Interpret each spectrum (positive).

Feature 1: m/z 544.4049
528.3812:28 527.3788:80[C26H55O10+ loss of NH3] 245.2107:58[C14H29O3+] 221.1380:35 201.1846:99[C12H25O2+] 177.1119:173[C8H17O4+] 157.1585:57[C10H21O+] 134.0892:37 133.0859:496 117.0911:73[C6H13O2+] 113.1326:45[C8H17+] 90.0634:46 89.0601:999[C4H9O2+] 87.0445:55[C4H7O2+]
Tentatively CCCCCCCCOCCOCCOCCOCCOCCOCCOCCOCCOCCO (C26H54O10, [M+NH4]+). Confidence 0.65. Retention time: 4.8 min.
Structure candidates for C26H54O10 [M+NH4]+, most likely first: CCCCCCCCOCCOCCOCCOCCOCCOCCOCCOCCOCCO: 0.65; CCCCC(CC)COCCOCCOCCOCCOCCOCCOCCOCCOCCO: 0.04; other: 0.31

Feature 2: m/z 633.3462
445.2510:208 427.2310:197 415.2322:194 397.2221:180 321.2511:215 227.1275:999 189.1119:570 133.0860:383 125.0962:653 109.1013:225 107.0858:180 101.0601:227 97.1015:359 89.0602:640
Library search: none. No confident formula. By mass alone: 125.0962 C8H13O+, 109.1013 C8H13+, 107.0858 C8H11+, 101.0601 C5H9O2+, 97.1015 C7H13+, 89.0602 C4H9O2+. Often a marker: 89.0602 (polyethylene glycol unit); isomers are possible. Retention time: 4.7 min.

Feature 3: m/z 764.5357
447.3457:32 393.3075:35 245.2109:49[C14H29O3+] 201.1846:82[C12H25O2+] 177.1120:167[C8H17O4+] 157.1585:38 134.0892:36 133.0859:484 131.0702:37 117.0911:96[C6H13O2+] 113.1327:31 90.0634:40 89.0602:999[C4H9O2+] 87.0445:128[C4H7O2+]
[M+NH4]+ of C36H74O15; a weak lead is CCCCCCCCOCCOCCOCCOCCOCCOCCOCCOCCOCCOCCOCCOCCOCCOCCO or something close to it. Confidence 0.50. Retention time: 4.9 min.
Structure candidates for C36H74O15 [M+NH4]+, most likely first: CCCCCCCCOCCOCCOCCOCCOCCOCCOCCOCCOCCOCCOCCOCCOCCOCCO: 0.29; other: 0.71

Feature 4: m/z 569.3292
569.3292:999[C28H50NaO10+ (precursor)] 409.2192:176[C20H34NaO7+] 381.2246:142[C19H34NaO6+] 227.1272:80[C12H19O4+] 211.0938:61[C9H16NaO4+] 189.1119:63[C9H17O4+] 183.0993:58[C8H16NaO3+] 181.1219:49[C11H17O2+] 133.0860:68 125.0962:137[C8H13O+] 107.0858:61[C8H11+] 101.0600:120[C5H9O2+] 97.1016:99[C7H13+] 89.0602:98[C4H9O2+]
Tentative composition C28H50NaO10+. Retention time: 4.7 min.

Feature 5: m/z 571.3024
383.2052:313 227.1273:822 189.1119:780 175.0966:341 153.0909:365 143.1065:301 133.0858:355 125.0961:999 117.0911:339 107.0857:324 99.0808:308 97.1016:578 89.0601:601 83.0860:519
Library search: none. Formula candidates: C29H48O9P+ 0.30. By mass alone: 117.0911 C6H13O2+, 107.0857 C8H11+, 99.0808 C6H11O+, 97.1016 C7H13+, 89.0601 C4H9O2+, 83.0860 C6H11+. Often a marker: 89.0601 (polyethylene glycol unit); isomers are possible. Retention time: 4.8 min.

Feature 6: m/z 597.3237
597.3234:999[C29H50NaO11+ (precursor)] 437.2133:78[C21H34NaO8+] 410.2220:55 409.2187:218[C20H34NaO7+] 227.1273:97[C12H19O4+] 215.1274:34[C11H19O4+] 211.0938:127[C9H16NaO4+] 189.1118:49[C9H17O4+] 183.0991:59[C8H16NaO3+] 125.0960:85[C8H13O+] 115.0754:49[C6H11O2+] 107.0858:26[C8H11+] 99.0808:41[C6H11O+] 97.1015:59[C7H13+]
Tentative composition C29H50NaO11+. Retention time: 4.8 min.

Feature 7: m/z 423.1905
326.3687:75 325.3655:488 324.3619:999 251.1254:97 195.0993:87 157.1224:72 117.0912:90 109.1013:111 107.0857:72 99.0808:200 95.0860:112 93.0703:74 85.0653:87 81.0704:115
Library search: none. No confident formula. By mass alone: 117.0912 C6H13O2+, 109.1013 C8H13+, 107.0857 C8H11+, 99.0808 C6H11O+, 95.0860 C7H11+, 93.0703 C7H9+, 85.0653 C5H9O+, 81.0704 C6H9+. Retention time: 4.8 min.

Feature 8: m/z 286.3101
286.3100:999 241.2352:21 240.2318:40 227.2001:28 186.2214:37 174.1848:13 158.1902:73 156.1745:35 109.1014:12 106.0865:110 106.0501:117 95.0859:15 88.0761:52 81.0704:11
Tentative composition C18H40NO+. Retention time: 4.8 min.

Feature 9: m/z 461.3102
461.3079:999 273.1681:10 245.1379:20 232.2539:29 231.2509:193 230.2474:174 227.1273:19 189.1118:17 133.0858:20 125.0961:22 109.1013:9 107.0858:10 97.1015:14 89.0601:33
Tentative composition C22H46NaO8+. This ion alone may not settle the call. Retention time: 4.8 min.

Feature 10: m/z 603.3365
567.3154:151[C30H47O10+ loss of 2 H2O] 416.2352:146 415.2318:502[C21H35O8+] 398.2245:128 397.2213:458[C21H33O7+] 245.1379:122[C12H21O5+] 228.1307:148 227.1273:999[C12H19O4+] 189.1118:592[C9H17O4+] 171.1011:158[C9H15O3+] 153.0907:242[C9H13O2+] 125.0960:618[C8H13O+] 107.0857:121[C8H11+] 97.1015:399[C7H13+]
Tentative composition C30H51O12+. Retention time: 4.9 min.

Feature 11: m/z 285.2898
285.2894:586[C17H37N2O+ (precursor)] 268.2982:36 268.2630:282[C17H34NO+ loss of NH3] 267.1950:45 254.2475:71[C16H32NO+ loss of CH5N] 241.2352:197 240.2318:999[C15H30NO+ loss of C2H7N] 214.2157:36 202.0577:36 201.0543:319 135.0440:58 109.1014:44[C8H13+] 95.0859:59[C7H11+] 81.0703:45[C6H9+]
[M+H]+ of C17H36N2O; probably N-[3-(Dimethylamino)propyl]dodecanamide, CCCCCCCCCCCC(=O)NCCCN(C)C or a near isomer. Confidence 0.77. Retention time: 4.7 min.
Structure candidates for C17H36N2O [M+H]+, most likely first: N-[3-(Dimethylamino)propyl]dodecanamide, CCCCCCCCCCCC(=O)NCCCN(C)C: 0.77; other: 0.23

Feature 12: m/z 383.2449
383.2486:414 173.1171:309[C9H17O3+] 155.1064:114[C9H15O2+] 125.0962:94[C8H13O+] 119.0856:119[C9H11+] 111.0806:114[C7H11O+] 110.1047:95 109.1014:999[C8H13+] 107.0857:77[C8H11+] 95.0859:217[C7H11+] 93.0702:90[C7H9+] 91.0546:77[C7H7+] 83.0861:127[C6H11+] 81.0704:136[C6H9+]
Tentative composition C21H35O6+. Confidence 0.73. Retention time: 4.8 min.

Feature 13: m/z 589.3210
553.2998:184[C29H45O10+ loss of 2 H2O] 415.2319:206[C21H35O8+] 401.2162:406[C20H33O8+] 397.2216:203[C21H33O7+] 383.2057:349[C20H31O7+] 227.1274:999[C12H19O4+] 213.1118:444[C11H17O4+] 189.1119:585[C9H17O4+] 175.0963:254[C8H15O4+] 153.0908:208[C9H13O2+] 125.0961:591[C8H13O+] 111.0806:168[C7H11O+] 97.1015:379[C7H13+] 83.0860:312[C6H11+]
Tentative composition C29H49O12+. Retention time: 4.8 min.

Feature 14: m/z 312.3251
312.3254:999[C20H42NO+ (precursor)] 295.2259:39 277.2157:23 271.2737:79 240.2315:118[C15H30NO+ loss of C5H12] 186.2212:44[C12H28N+] 158.1900:180[C10H24N+] 127.1116:53[C8H15O+] 115.0867:318 109.1013:24[C8H13+] 97.1014:45[C7H13+] 95.0858:22[C7H11+] 85.0652:25[C5H9O+] 83.0860:91[C6H11+]
Tentative composition C20H42NO+. A better scan would help confirm this. Confidence 0.84. Retention time: 4.9 min.

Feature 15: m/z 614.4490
215.1637:240[C12H23O3+] 175.1327:155[C9H19O3+] 157.1221:326[C9H17O2+] 155.1065:212[C9H15O2+] 143.1065:201[C8H15O2+] 127.1117:174[C8H15O+] 117.0911:380[C6H13O2+] 115.0755:999[C6H11O2+] 99.0808:779[C6H11O+] 97.0651:262[C6H9O+] 89.0601:139[C4H9O2+] 87.0445:168[C4H7O2+] 85.0652:272[C5H9O+] 81.0704:174[C6H9+]
Tentative composition C30H64NO11+. This ion alone may not settle the call. Confidence 0.55. Retention time: 4.8 min.

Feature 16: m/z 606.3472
571.3098:209[C29H47O11+ loss of H2O + NH3] 553.2993:232[C29H45O10+ loss of 2 H2O + NH3] 415.2316:266[C21H35O8+] 401.2161:546[C20H33O8+] 397.2213:214[C21H33O7+] 383.2055:406[C20H31O7+] 227.1273:999[C12H19O4+] 213.1117:454[C11H17O4+] 189.1117:516[C9H17O4+] 175.0962:251[C8H15O4+] 153.0907:154[C9H13O2+] 125.0960:452[C8H13O+] 97.1014:276[C7H13+] 83.0860:229[C6H11+]
Tentative composition C29H52NO12+. Retention time: 4.8 min.

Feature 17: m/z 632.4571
632.4570:32[C30H66NO12+ (precursor)] 615.4307:47[C30H63O12+ loss of NH3] 245.2107:57[C14H29O3+] 221.1380:35 201.1846:102[C12H25O2+] 177.1119:182[C8H17O4+] 157.1585:46[C10H21O+] 134.0894:32 133.0858:500 117.0911:88[C6H13O2+] 113.1326:39 90.0634:50 89.0601:999[C4H9O2+] 87.0445:81[C4H7O2+]
[M+NH4]+ of C30H62O12; a weak lead is CCCCCCCCOCCOCCOCCOCCOCCOCCOCCOCCOCCOCCOCCO or something close to it. Confidence 0.50. Retention time: 4.8 min.
Structure candidates for C30H62O12 [M+NH4]+, most likely first: CCCCCCCCOCCOCCOCCOCCOCCOCCOCCOCCOCCOCCOCCO: 0.37; other: 0.63

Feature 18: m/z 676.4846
676.4846:33[C32H70NO13+ (precursor)] 245.2106:54[C14H29O3+] 201.1847:93[C12H25O2+] 177.1119:165[C8H17O4+] 157.1585:55[C10H21O+] 134.0892:33 133.0859:498 131.0703:35 117.0911:146[C6H13O2+] 113.1327:40 99.0808:70[C6H11O+] 90.0634:41 89.0601:999[C4H9O2+] 87.0445:107[C4H7O2+]
Tentatively CCCCCCCCOCCOCCOCCOCCOCCOCCOCCOCCOCCOCCOCCOCCO (C32H66O13, [M+NH4]+). Confidence 0.66. Retention time: 4.8 min.
Structure candidates for C32H66O13 [M+NH4]+, most likely first: CCCCCCCCOCCOCCOCCOCCOCCOCCOCCOCCOCCOCCOCCOCCO: 0.66; other: 0.34

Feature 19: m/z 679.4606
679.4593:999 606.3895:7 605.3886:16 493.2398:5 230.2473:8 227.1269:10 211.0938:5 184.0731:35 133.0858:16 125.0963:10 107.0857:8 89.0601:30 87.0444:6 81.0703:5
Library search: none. No confident formula. By mass alone: 125.0963 C8H13O+, 107.0857 C8H11+, 89.0601 C4H9O2+, 87.0444 C4H7O2+, 81.0703 C6H9+. Often a marker: 89.0601 (polyethylene glycol unit); isomers are possible. Retention time: 4.8 min.

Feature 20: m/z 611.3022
611.3022:999[C29H48NaO12+ (precursor)] 438.2170:26 437.2137:108[C21H34NaO8+] 424.2013:51 423.1978:208[C20H32NaO8+] 227.1273:87[C12H19O4+] 213.1117:48[C11H17O4+] 211.0938:192[C9H16NaO4+] 197.0782:88[C8H14NaO4+] 189.1118:43[C9H17O4+] 125.0961:61[C8H13O+] 97.1015:36[C7H13+] 89.0601:40[C4H9O2+] 83.0860:29[C6H11+]
Tentative composition C29H48NaO12+. Retention time: 4.8 min.

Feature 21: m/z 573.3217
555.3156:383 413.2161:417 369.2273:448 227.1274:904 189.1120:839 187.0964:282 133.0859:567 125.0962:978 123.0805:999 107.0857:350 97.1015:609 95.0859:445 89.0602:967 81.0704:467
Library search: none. Formula candidates: C27H50NaO11+ 0.11. By mass alone: 107.0857 C8H11+, 97.1015 C7H13+, 95.0859 C7H11+, 89.0602 C4H9O2+, 81.0704 C6H9+. Often a marker: 89.0602 (polyethylene glycol unit); isomers are possible. Retention time: 4.7 min.

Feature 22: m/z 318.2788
318.2786:317[C21H36NO+ (precursor)] 184.1774:159 183.1741:999[C12H23O+] 147.0650:25 136.1119:97[C9H14N+] 129.0546:51 123.1168:29 111.0442:49 109.1013:55[C8H13+] 101.0600:31 95.0858:87[C7H11+] 91.0546:153[C7H7+] 83.0860:25 81.0704:77[C6H9+]
Likely formula C21H36NO ([M]+, ion C21H36NO+). Confidence 0.80. Retention time: 4.8 min.
Structure candidates for C21H36NO [M]+, most likely first: CCCCCCCCC(=O)CCC[N+](C)(C)Cc1ccccc1 (in silico): 0.13; other: 0.87

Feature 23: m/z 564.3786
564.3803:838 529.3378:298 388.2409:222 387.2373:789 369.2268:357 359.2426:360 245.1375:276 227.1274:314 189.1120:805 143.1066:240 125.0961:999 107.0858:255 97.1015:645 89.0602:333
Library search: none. No confident formula. By mass alone: 107.0858 C8H11+, 97.1015 C7H13+, 89.0602 C4H9O2+. Often a marker: 89.0602 (polyethylene glycol unit); isomers are possible. Retention time: 4.7 min.

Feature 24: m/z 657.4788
215.1638:209[C12H23O3+] 175.1327:167[C9H19O3+] 157.1222:401[C9H17O2+] 155.1064:228[C9H15O2+] 143.1066:180[C8H15O2+] 133.0859:184 127.1117:170[C8H15O+] 117.0911:555[C6H13O2+] 115.0755:291[C6H11O2+] 99.0808:999[C6H11O+] 97.0652:180[C6H9O+] 89.0601:349[C4H9O2+] 85.0653:387[C5H9O+] 81.0704:263[C6H9+]
Tentative composition C33H69O12+. This ion alone may not settle the call. Confidence 0.73. Retention time: 4.9 min.

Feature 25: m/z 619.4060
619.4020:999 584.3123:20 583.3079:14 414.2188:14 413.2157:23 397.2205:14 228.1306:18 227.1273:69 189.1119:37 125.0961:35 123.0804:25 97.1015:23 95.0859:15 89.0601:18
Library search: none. No confident formula. By mass alone: 97.1015 C7H13+, 95.0859 C7H11+, 89.0601 C4H9O2+. Often a marker: 89.0601 (polyethylene glycol unit); isomers are possible. Retention time: 4.8 min.

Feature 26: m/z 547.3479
547.3456:739[C28H51O10+ (precursor)] 529.3367:151[C28H49O9+ loss of H2O] 387.2371:564[C20H35O7+] 369.2266:296[C20H33O6+] 359.2422:243[C19H35O6+] 245.1379:225[C12H21O5+] 227.1273:251[C12H19O4+] 217.1431:177[C11H21O4+] 189.1119:791[C9H17O4+] 143.1065:222[C8H15O2+] 125.0961:999[C8H13O+] 107.0857:234[C8H11+] 97.1015:675[C7H13+] 83.0860:188[C6H11+]
Likely formula C28H50O10 ([M+H]+, ion C28H51O10+). Confidence 0.85. Retention time: 4.7 min.

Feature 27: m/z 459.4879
232.2535:11 231.2507:184 230.2474:999[C14H32NO+] 212.2367:15
Tentative composition C28H63N2O2+. Confidence 0.71. Retention time: 4.8 min.

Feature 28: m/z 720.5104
720.5128:33[C34H74NO14+ (precursor)] 245.2107:54[C14H29O3+] 221.1379:32 201.1846:91[C12H25O2+] 177.1119:159[C8H17O4+] 157.1584:46[C10H21O+] 134.0892:31 133.0859:511 131.0702:36 117.0911:97[C6H13O2+] 113.1326:34 90.0634:47 89.0601:999[C4H9O2+] 87.0445:121[C4H7O2+]
[M+NH4]+ of C34H70O14; a weak lead is CCCCCCCCOCCOCCOCCOCCOCCOCCOCCOCCOCCOCCOCCOCCOCCO or something close to it. A better scan would help confirm this. Confidence 0.51. Retention time: 4.8 min.
Structure candidates for C34H70O14 [M+NH4]+, most likely first: CCCCCCCCOCCOCCOCCOCCOCCOCCOCCOCCOCCOCCOCCOCCOCCO: 0.35; other: 0.65

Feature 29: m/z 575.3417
557.3307:150[C29H49O10+ loss of H2O] 539.3201:203[C29H47O9+ loss of 2 H2O] 415.2315:268[C21H35O8+] 387.2368:481[C20H35O7+] 369.2263:405[C20H33O6+] 245.1378:230[C12H21O5+] 227.1272:867[C12H19O4+] 189.1117:984[C9H17O4+] 171.1011:216[C9H15O3+] 153.0907:172[C9H13O2+] 125.0960:999[C8H13O+] 107.0857:186[C8H11+] 97.1014:622[C7H13+] 83.0860:150[C6H11+]
Tentative composition C29H51O11+. Retention time: 4.8 min.

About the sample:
Source given for the study: environmental samples
Instrument: Q Exactive
Material: surface swab
Extract: 50% ethanol swab
Setting: roommates apartment
Data set: MS Human Habitat Group 4
Accession: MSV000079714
